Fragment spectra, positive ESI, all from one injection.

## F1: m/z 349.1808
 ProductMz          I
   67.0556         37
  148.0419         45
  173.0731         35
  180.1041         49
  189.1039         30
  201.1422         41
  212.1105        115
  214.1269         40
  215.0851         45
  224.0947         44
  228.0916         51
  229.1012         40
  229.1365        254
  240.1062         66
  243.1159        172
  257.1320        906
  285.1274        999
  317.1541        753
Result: Likely metal adduct ion. (p = 0.55). tR 321 s.

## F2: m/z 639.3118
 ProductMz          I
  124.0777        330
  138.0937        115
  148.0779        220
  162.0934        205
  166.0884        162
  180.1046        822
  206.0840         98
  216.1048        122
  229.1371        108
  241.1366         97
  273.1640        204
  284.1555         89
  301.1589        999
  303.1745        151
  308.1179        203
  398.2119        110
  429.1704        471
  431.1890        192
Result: No formula scored well. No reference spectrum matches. tR 323 s.

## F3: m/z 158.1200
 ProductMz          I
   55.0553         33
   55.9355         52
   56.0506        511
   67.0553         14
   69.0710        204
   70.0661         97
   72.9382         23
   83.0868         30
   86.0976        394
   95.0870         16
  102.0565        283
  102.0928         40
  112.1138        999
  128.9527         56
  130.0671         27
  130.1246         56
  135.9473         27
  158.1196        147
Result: Losses from the precursor: CH2O2 to 112.1138, C4H8 to 102.0565. No formula scored well. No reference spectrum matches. tR 324 s.

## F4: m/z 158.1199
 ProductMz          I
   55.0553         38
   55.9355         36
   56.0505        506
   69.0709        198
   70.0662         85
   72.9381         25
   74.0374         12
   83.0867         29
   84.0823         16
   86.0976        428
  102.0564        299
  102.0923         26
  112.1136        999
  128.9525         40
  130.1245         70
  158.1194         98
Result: Losses from the precursor: CH2O2 to 112.1136, C4H8 to 102.0564. No formula scored well. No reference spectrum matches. tR 327 s.

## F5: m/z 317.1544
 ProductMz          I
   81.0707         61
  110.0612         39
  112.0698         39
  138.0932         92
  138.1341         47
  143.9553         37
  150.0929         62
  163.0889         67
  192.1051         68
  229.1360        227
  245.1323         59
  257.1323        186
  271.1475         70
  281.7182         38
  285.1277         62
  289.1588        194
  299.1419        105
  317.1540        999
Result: Losses from the precursor: CO to 289.1588, CH4O to 285.1277, CH2O2 to 271.1475, C2H4O2 to 257.1323. No formula scored well. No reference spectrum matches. tR 329 s.

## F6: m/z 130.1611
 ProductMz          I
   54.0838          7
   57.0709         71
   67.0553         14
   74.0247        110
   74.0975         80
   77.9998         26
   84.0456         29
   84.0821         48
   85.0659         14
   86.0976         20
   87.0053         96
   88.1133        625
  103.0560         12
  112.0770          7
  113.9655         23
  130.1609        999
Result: Losses from the precursor: C3H6 to 88.1133, C4H8 to 74.0975. No formula scored well. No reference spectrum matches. tR 330 s.

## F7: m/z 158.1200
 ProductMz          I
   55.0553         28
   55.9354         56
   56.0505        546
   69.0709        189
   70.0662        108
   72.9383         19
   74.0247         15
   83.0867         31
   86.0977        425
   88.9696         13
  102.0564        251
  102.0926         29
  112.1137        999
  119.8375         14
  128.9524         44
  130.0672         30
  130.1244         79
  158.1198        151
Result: Losses from the precursor: CH2O2 to 112.1137, C4H8 to 102.0564. No formula scored well. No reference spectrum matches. tR 332 s.

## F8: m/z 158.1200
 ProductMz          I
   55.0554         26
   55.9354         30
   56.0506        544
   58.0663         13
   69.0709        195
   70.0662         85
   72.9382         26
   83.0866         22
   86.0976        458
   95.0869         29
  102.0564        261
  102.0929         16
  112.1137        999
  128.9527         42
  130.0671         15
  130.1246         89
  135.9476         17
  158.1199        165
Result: Losses from the precursor: CH2O2 to 112.1137, C4H8 to 102.0564. No formula scored well. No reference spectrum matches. tR 335 s.

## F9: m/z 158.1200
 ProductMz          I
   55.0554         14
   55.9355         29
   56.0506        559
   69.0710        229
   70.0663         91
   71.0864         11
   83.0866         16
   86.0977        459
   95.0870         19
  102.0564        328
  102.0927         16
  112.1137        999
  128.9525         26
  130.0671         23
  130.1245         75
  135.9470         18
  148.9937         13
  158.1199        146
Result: Losses from the precursor: CH2O2 to 112.1137, C4H8 to 102.0564. No formula scored well. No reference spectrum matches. tR 343 s.

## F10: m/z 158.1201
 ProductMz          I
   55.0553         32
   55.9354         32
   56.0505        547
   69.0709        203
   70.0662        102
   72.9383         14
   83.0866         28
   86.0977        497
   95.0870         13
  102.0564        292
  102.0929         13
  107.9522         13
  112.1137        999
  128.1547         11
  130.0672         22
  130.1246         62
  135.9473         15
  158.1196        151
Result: Losses from the precursor: CH2O2 to 112.1137, C4H8 to 102.0564. No formula scored well. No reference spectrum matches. tR 347 s.

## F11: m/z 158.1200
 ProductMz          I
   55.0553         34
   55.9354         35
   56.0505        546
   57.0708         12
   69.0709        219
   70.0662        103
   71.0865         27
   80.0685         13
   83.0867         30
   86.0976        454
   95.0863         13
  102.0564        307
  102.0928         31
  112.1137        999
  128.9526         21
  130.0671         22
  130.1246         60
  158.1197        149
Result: Losses from the precursor: CH2O2 to 112.1137, C4H8 to 102.0564. No formula scored well. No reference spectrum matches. tR 351 s.

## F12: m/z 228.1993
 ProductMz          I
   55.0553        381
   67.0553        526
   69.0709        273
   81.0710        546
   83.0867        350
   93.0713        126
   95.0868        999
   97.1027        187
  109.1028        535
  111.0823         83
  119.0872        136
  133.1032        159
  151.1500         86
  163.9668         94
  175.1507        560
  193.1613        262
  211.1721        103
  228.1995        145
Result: Losses from the precursor: NH3 to 211.1721, H2O + NH3 to 193.1613. No formula scored well. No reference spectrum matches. tR 352 s.

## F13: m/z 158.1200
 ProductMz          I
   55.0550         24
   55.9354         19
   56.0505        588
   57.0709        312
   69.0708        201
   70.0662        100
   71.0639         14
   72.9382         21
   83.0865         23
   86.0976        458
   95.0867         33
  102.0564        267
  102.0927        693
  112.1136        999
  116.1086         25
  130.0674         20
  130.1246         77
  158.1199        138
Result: Losses from the precursor: CH2O2 to 112.1136, C4H8 to 102.0564. No formula scored well. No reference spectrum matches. tR 355 s.

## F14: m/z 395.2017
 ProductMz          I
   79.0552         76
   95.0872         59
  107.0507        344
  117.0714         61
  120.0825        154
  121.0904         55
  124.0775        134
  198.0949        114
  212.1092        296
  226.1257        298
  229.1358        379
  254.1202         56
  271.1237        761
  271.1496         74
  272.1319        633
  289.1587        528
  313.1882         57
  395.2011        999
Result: Tentative composition C20H31N2O4S+. (p = 0.73). tR 357 s.
Peaks: m/z 395.2011 precursor | m/z 289.1587 C13H25N2O3S+ | m/z 272.1319 C13H22NO3S+ | m/z 271.1237 C13H21NO3S+• | m/z 254.1202 C13H20NO2S+ | m/z 229.1358 C11H21N2OS+ | m/z 226.1257 C12H20NOS+ | m/z 198.0949 C10H16NOS+

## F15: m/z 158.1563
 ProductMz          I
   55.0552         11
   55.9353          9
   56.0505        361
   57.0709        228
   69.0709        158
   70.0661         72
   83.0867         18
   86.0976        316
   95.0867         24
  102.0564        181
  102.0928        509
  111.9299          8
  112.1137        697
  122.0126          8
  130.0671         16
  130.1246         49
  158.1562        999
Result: Losses from the precursor: C2H6O to 112.1137, C4H8 to 102.0928. No formula scored well. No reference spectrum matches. tR 359 s.

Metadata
Source: Mus musculus
Acquired on: Q Exactive
Dataset: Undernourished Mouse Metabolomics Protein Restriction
